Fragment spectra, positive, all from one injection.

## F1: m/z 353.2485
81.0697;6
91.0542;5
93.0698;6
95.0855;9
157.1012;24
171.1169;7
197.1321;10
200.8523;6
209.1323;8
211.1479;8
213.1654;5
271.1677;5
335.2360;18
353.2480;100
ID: Composition C24H33O2+; not identified further. A better scan would help confirm this. (p = 0.95). Retention 3.7 min.
Peak formulas, by exact mass: 81.0697: C6H9+; 91.0542: C7H7+; 93.0698: C7H9+; 95.0855: C7H11+; 157.1012: C12H13+; 171.1169: C13H15+; 197.1321: C15H17+; 209.1323: C16H17+; 211.1479: C16H19+; 335.2360: C24H31O+ loss of H2O; 353.2480: precursor
Ranked candidates: 3,12-Diketocholanic acid, CC(CCC(=O)O)C1CCC2C3CCC4CC(=O)CCC4(C)C3CC(=O)C12C as [M+H-2H2O]+ 26%; CC(=O)C1CCC2(C)C3=CCC4C(C)(C)C(=O)C=CC4(C)C3=CCC12C as [M+H]+ 4%; none of these 70%

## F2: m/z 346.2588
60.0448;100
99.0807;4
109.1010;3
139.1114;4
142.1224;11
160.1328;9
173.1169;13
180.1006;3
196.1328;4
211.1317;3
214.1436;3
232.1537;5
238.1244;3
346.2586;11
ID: Best ion formula, uncertain: C18H36NO5+. A better scan would help confirm this. (p = 0.83). Retention 3.8 min.
Peak formulas, by exact mass: 60.0448: C2H6NO+; 99.0807: C6H11O+; 142.1224: C8H16NO+; 160.1328: C8H18NO2+; 173.1169: C9H17O3+; 232.1537: C11H22NO4+; 346.2586: precursor

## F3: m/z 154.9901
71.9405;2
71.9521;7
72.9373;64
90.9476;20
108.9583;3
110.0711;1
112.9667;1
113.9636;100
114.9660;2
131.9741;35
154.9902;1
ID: Likely inorganic or metal-containing ion. (p = 0.80). Retention 3.8 min.

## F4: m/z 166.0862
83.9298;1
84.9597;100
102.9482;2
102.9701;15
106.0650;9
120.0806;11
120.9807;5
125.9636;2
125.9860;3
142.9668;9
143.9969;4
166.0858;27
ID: Composition C9H12NO2+; not identified further. Some main peaks are unassigned, so the spectrum may be mixed. Retention 3.6 min.

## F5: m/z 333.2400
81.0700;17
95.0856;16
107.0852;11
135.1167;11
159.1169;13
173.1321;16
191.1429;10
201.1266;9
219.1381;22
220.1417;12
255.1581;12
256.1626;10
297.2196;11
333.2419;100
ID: C21H33O3+; most likely C21H32O3 as [M+H]+. No structure assigned. Likely class: Steroids and steroid derivatives. (p = 0.80). Retention 3.8 min.
Peak formulas, by exact mass: 81.0700: C6H9+; 95.0856: C7H11+; 107.0852: C8H11+; 135.1167: C10H15+; 159.1169: C12H15+; 173.1321: C13H17+; 191.1429: C13H19O+; 201.1266: C14H17O+; 219.1381: C14H19O2+; 333.2419: precursor
Ranked candidates for C21H32O3 [M+H]+: CC1=C2CCC3C(CCC4(C)C3CCC4(C)O)C2(CO)CCC1=O 8%; 5beta-dihydrodeoxycorticosterone, CC12CCC(=O)CC1CCC1C2CCC2(C)C(C(=O)CO)CCC12 6%; Alfaxalone, CC(=O)C1CCC2C3CCC4CC(O)CCC4(C)C3C(=O)CC12C 3%; none of these 83%

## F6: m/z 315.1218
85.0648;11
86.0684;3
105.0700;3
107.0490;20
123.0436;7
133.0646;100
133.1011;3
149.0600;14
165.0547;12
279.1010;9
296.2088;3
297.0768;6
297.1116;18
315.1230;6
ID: Tentatively 6-Hydroxyenterolactone, O=C1OCC(Cc2cccc(O)c2)C1Cc1cc(O)ccc1O or a related isomer (C18H18O5, [M+H]+). Likely class: Furanoid lignans. (p = 0.52). Retention 3.6 min.
Peak formulas, by exact mass: 85.0648: C5H9O+; 107.0490: C7H7O+; 123.0436: C7H7O2+; 133.0646: C9H9O+; 149.0600: C9H9O2+; 165.0547: C9H9O3+; 279.1010: C18H15O3+ loss of 2 H2O; 297.1116: C18H17O4+ loss of H2O; 315.1230: precursor
Ranked candidates for C18H18O5 [M+H]+: 5-Hydroxyenterolactone, O=C1OCC(Cc2cccc(O)c2)C1Cc1cc(O)cc(O)c1 26%; 4'-Hydroxyenterolactone, O=C1OCC(Cc2ccc(O)c(O)c2)C1Cc1cccc(O)c1 10%; 4-Hydroxyenterolactone, O=C1OCC(Cc2cccc(O)c2)C1Cc1ccc(O)c(O)c1 8%; 6'-Hydroxyenterolactone, O=C1OCC(Cc2cc(O)ccc2O)C1Cc1cccc(O)c1 4%; 6-Hydroxyenterolactone, O=C1OCC(Cc2cccc(O)c2)C1Cc1cc(O)ccc1O 4%; none of these 48%

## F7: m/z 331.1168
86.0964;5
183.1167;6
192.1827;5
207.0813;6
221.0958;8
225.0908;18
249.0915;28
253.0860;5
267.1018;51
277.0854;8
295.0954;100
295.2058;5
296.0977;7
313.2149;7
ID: C18H19O6+; most likely C18H18O6 as [M+H]+. No structure assigned. (p = 0.89). Retention 3.5 min.
Peak formulas, by exact mass: 183.1167: C14H15+; 207.0813: C15H11O+; 221.0958: C16H13O+; 225.0908: C15H13O2+; 249.0915: C17H13O2+ loss of CH6O4; 253.0860: C16H13O3+ loss of C2H6O3; 267.1018: C17H15O3+ loss of CH2O2 + H2O; 277.0854: C18H13O3+ loss of 3 H2O; 295.0954: C18H15O4+ loss of 2 H2O
Ranked candidates for C18H18O6 [M+H]+: O=C(O)CCc1ccc(O)c(-c2cc(CCC(=O)O)ccc2O)c1 26%; O=C(O)CCc1ccc(Oc2cc(CCC(=O)O)ccc2O)cc1 8%; none of these 66%

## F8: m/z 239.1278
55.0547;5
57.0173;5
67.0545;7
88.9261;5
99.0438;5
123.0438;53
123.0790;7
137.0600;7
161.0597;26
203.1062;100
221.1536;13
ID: C13H19O4+; most likely C13H18O4 as [M+H]+. No structure assigned. (p = 0.90). Retention 3.7 min.
Peak formulas, by exact mass: 55.0547: C4H7+; 67.0545: C5H7+; 99.0438: C5H7O2+; 123.0438: C7H7O2+; 137.0600: C8H9O2+; 161.0597: C10H9O2+ loss of C3H10O2; 203.1062: C13H15O2+ loss of 2 H2O
Ranked candidates for C13H18O4 [M+H]+: 7-(3,5-dihydroxyphenyl)heptanoic acid, O=C(O)CCCCCCc1cc(O)cc(O)c1 (in silico) 19%; none of these 81%

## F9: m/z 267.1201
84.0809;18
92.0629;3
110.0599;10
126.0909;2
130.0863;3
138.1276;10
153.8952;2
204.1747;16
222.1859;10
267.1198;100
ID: Small ions: 130.0863 C6H12NO2+, 110.0599 C6H8NO+, 84.0809 C5H10N+. Often a marker: 84.0809 (lysine or pipecolate immonium); isomers are possible. No formula scored well. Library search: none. Retention 3.6 min.

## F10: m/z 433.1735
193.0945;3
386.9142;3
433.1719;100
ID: Best ion formula, uncertain: C23H26N2NaO5+. A better scan would help confirm this. (p = 0.70). Retention 3.8 min.
Peak formulas, by exact mass: 193.0945: C8H14N2NaO2+; 433.1719: precursor

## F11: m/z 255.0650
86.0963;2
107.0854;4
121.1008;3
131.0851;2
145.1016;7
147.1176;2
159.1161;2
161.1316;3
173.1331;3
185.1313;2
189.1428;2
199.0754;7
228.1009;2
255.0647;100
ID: Small ions: 86.0963 C5H12N+. Often a marker: 86.0963 (leucine or isoleucine immonium); isomers are possible. No formula scored well. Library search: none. Retention 3.7 min.

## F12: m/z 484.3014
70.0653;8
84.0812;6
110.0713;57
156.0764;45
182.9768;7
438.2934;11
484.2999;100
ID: C24H42N3O7+; most likely C24H41N3O7 as [M+H]+. No structure assigned. Likely class: Carboxylic acids and derivatives. (p = 0.82). Retention 3.5 min.
Peak formulas, by exact mass: 70.0653: C4H8N+; 84.0812: C5H10N+; 110.0713: C5H8N3+; 156.0764: C6H10N3O2+; 484.2999: precursor
Ranked candidates for C24H41N3O7 [M+H]+: CC(CCCCCCCCCC(=O)NC(Cc1cnc[nH]1)C(=O)O)OC1OC(C)C(O)CC1O (in silico) 11%; none of these 89%

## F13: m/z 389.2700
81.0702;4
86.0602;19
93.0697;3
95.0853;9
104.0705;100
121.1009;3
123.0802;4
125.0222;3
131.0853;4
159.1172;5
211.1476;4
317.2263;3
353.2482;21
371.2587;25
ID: Best ion formula, uncertain: C24H37O4+. A better scan would help confirm this. Some main peaks are unassigned, so the spectrum may be mixed. Retention 3.7 min.

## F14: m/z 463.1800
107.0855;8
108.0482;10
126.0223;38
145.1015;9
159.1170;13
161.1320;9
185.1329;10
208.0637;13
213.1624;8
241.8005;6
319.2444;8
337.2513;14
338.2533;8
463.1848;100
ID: Small ions: 161.1320 C12H17+, 159.1170 C12H15+, 145.1015 C11H13+, 107.0855 C8H11+. No formula scored well. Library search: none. Retention 3.9 min.

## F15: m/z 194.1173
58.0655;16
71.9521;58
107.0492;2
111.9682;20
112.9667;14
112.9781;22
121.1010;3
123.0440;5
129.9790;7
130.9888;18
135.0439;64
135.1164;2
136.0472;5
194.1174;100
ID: C11H16NO2+; most likely C11H16NO2 as [M]+. No structure assigned. Retention 3.7 min.

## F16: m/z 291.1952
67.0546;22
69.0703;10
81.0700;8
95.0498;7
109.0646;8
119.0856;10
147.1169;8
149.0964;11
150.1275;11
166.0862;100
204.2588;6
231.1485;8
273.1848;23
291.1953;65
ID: C18H27O3+; most likely C18H26O3 as [M+H]+. No structure assigned. Retention 3.7 min.

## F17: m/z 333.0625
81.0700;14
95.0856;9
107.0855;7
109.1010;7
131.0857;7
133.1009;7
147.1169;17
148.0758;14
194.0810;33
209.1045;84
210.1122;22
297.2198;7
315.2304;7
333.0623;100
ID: Composition C12H14N4NaO4S+; not identified further. This ion alone may not settle the call. Retention 3.8 min.

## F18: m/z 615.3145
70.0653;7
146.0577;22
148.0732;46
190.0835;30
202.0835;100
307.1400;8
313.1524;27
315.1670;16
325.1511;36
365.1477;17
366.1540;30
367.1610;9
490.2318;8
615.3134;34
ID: [M+Na]+ of C33H44N4O6; best candidate, uncertain: Urobilinogen, CCC1=C(C)C(Cc2[nH]c(Cc3[nH]c(CC4NC(=O)C(C)=C4CC)c(C)c3CCC(=O)O)c(CCC(=O)O)c2C)NC1=O. Likely class: Tetrapyrroles and derivatives. (p = 0.63). Retention 3.9 min.
Peak formulas, by exact mass: 70.0653: C4H8N+; 146.0577: C7H9NNaO+; 148.0732: C7H11NNaO+; 190.0835: C9H13NNaO2+; 202.0835: C10H13NNaO2+; 307.1400: C14H19N4O4+; 313.1524: C16H22N2NaO3+; 365.1477: C19H22N2NaO4+; 367.1610: C16H23N4O6+; 615.3134: precursor
Ranked candidates for C33H44N4O6 [M+Na]+: Urobilinogen, CCC1=C(C)C(Cc2[nH]c(Cc3[nH]c(CC4NC(=O)C(C)=C4CC)c(C)c3CCC(=O)O)c(CCC(=O)O)c2C)NC1=O 63%; CCC1=C(C)C(Cc2[nH]c(Cc3[nH]c(CC4NC(=O)C(CC)=C4C)c(C)c3CCC(=O)O)c(CCC(=O)O)c2C)NC1=O 4%; none of these 33%

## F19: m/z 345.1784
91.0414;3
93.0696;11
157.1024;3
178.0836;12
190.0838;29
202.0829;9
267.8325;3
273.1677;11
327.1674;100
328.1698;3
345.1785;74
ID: Best ion formula, uncertain: C17H26N2NaO4+. This ion alone may not settle the call. (p = 0.60). Retention 3.4 min.
Peak formulas, by exact mass: 93.0696: C7H9+; 178.0836: C8H13NNaO2+; 190.0838: C9H13NNaO2+; 202.0829: C10H13NNaO2+; 327.1674: C17H24N2NaO3+ loss of H2O; 345.1785: precursor

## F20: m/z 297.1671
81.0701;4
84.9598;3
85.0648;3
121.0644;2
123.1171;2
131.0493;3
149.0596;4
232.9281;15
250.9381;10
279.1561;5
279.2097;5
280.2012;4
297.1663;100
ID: Likely inorganic or metal-containing ion. A better scan would help confirm this. (p = 0.78). Retention 3.8 min.

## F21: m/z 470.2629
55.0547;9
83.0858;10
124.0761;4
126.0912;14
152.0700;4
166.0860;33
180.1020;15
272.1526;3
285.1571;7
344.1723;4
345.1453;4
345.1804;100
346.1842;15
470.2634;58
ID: Small ions: 126.0912 C7H12NO+, 83.0858 C6H11+, 55.0547 C4H7+. No formula scored well. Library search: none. Retention 3.9 min.

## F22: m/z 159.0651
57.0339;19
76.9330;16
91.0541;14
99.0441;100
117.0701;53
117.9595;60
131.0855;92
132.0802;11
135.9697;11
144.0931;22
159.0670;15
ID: Best ion formula, uncertain: C7H11O4+. A better scan would help confirm this. Retention 3.6 min.

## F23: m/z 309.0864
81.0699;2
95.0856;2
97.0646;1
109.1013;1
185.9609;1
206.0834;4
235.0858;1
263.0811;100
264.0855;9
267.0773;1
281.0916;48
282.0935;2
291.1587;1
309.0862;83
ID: Likely Flazin, O=C(O)c1cc2c([nH]c3ccccc32)c(-c2ccc(CO)o2)n1 (C17H12N2O4, [M+H]+). (p = 0.75). Retention 3.8 min.
Peak formulas, by exact mass: 263.0811: C16H11N2O2+ loss of CH2O2; 281.0916: C16H13N2O3+ loss of CO; 309.0862: precursor
Ranked candidates for C17H12N2O4 [M+H]+: Flazin, O=C(O)c1cc2c([nH]c3ccccc32)c(-c2ccc(CO)o2)n1 75%; none of these 25%

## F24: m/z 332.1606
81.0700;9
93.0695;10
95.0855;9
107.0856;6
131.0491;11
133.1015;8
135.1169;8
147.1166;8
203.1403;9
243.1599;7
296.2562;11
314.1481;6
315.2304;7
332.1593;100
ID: Best ion formula, uncertain: C17H22N3O4+. A better scan would help confirm this. (p = 0.71). Retention 3.5 min.
Peak formulas, by exact mass: 81.0700: C6H9+; 93.0695: C7H9+; 95.0855: C7H11+; 107.0856: C8H11+; 131.0491: C9H7O+; 133.1015: C10H13+; 135.1169: C10H15+; 147.1166: C11H15+; 332.1593: precursor

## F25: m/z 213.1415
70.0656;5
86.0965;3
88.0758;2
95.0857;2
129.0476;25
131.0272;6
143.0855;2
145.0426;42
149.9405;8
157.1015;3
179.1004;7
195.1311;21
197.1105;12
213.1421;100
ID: Likely inorganic or metal-containing ion. A better scan would help confirm this. (p = 0.78). Retention 3.6 min.

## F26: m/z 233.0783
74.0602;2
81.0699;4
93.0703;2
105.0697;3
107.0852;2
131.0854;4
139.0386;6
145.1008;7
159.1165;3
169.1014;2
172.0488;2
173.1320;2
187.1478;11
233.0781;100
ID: C11H14NaO4+; most likely C11H14O4 as [M+Na]+. No structure assigned. (p = 0.80). Retention 3.5 min.
Peak formulas, by exact mass: 81.0699: C6H9+; 93.0703: C7H9+; 105.0697: C8H9+; 107.0852: C8H11+; 131.0854: C10H11+; 139.0386: C7H7O3+ loss of C4H7NaO; 172.0488: C9H9NaO2+•; 233.0781: precursor
Ranked candidates for C11H14O4 [M+Na]+: COc1ccc(CCC(=O)O)cc1OC 12%; none of these 88%

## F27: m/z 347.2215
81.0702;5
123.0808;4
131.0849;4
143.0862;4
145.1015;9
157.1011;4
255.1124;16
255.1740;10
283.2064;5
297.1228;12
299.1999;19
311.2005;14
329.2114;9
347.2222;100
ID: C21H31O4+; most likely C21H30O4 as [M+H]+. No structure assigned. (p = 0.85). Retention 3.5 min.
Peak formulas, by exact mass: 81.0702: C6H9+; 123.0808: C8H11O+; 131.0849: C10H11+; 143.0862: C11H11+; 145.1015: C11H13+; 157.1011: C12H13+; 255.1740: C18H23O+ loss of C3H8O3; 283.2064: C20H27O+ loss of CH2O2 + H2O; 299.1999: C20H27O2+ loss of CH4O2; 311.2005: C21H27O2+ loss of 2 H2O; 329.2114: C21H29O3+ loss of H2O; 347.2222: precursor
Ranked candidates for C21H30O4 [M+H]+: 21-hydroxy-5beta-pregnane-3,11,20-trione, CC12CC(=O)C3C(CCC4CC(=O)CCC43C)C1CCC2C(=O)CO 36%; 19-Hydroxydeoxycorticosterone, CC12CCC3C(CCC4=CC(=O)CCC43CO)C1CCC2C(=O)CO 14%; 18-Hydroxy-11-deoxycorticosterone, CC12CCC(=O)C=C1CCC1C2CCC2(CO)C(C(=O)CO)CCC12 12%; none of these 38%

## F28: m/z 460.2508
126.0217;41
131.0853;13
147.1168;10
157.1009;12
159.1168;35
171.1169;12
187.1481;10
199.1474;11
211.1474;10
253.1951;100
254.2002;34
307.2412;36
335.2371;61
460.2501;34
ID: Best ion formula, uncertain: C26H38NO4S+. (p = 0.69). Retention 3.8 min.
Peak formulas, by exact mass: 126.0217: C2H8NO3S+; 131.0853: C10H11+; 147.1168: C11H15+; 157.1009: C12H13+; 159.1168: C12H15+; 171.1169: C13H15+; 187.1481: C14H19+; 199.1474: C15H19+; 211.1474: C16H19+; 253.1951: C19H25+; 307.2412: C23H31+; 335.2371: C24H31O+; 460.2501: precursor
Ranked candidates for C26H41NO6S [M+H-2H2O]+: CC(C=CC(=O)NCCS(=O)(=O)O)C1CCC2C3C(O)C=C4CC(O)CCC4(C)C3CCC12C (in silico) 10%; none of these 90%

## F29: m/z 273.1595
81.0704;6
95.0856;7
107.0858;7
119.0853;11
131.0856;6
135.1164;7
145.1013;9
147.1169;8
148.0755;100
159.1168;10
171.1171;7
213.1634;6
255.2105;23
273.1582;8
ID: Best ion formula, uncertain: C16H21N2O2+. A better scan would help confirm this. (p = 0.68). Retention 3.6 min.
Peak formulas, by exact mass: 81.0704: C6H9+; 95.0856: C7H11+; 107.0858: C8H11+; 119.0853: C9H11+; 131.0856: C10H11+; 135.1164: C10H15+; 145.1013: C11H13+; 147.1169: C11H15+; 148.0755: C9H10NO+; 159.1168: C12H15+; 171.1171: C13H15+; 273.1582: precursor

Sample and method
Organism: Rattus
Instrument: Q Exactive
Preparation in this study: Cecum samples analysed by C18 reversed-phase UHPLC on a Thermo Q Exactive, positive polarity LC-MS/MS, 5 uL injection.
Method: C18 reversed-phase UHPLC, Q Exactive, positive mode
Material: cecum
Project: SEED - Rat Cecum
Repository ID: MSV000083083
